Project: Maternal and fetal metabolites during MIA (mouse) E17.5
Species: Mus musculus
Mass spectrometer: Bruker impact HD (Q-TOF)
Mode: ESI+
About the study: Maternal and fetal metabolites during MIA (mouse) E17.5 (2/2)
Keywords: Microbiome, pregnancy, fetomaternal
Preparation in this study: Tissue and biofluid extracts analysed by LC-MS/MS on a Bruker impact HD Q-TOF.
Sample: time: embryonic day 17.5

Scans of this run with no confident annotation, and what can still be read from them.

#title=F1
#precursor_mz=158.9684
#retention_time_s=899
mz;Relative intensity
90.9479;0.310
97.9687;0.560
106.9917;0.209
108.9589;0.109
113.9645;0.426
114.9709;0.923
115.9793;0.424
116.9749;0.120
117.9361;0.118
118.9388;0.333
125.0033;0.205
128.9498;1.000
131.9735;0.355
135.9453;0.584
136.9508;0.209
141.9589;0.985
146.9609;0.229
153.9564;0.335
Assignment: Reads as inorganic or metal-containing ion. Confidence 0.80.

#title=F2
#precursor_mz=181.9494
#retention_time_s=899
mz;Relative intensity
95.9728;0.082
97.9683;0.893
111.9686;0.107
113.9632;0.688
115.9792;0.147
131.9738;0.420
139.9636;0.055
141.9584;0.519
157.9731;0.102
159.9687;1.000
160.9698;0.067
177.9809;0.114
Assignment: Reads as inorganic or metal-containing ion. Confidence 0.80.

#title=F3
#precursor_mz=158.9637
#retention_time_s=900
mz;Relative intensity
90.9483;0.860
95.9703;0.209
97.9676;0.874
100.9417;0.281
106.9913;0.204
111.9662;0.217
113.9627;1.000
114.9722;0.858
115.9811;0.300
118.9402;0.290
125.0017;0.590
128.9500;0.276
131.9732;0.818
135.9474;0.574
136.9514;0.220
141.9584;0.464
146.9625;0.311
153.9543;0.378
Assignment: Reads as inorganic or metal-containing ion. Confidence 0.80.
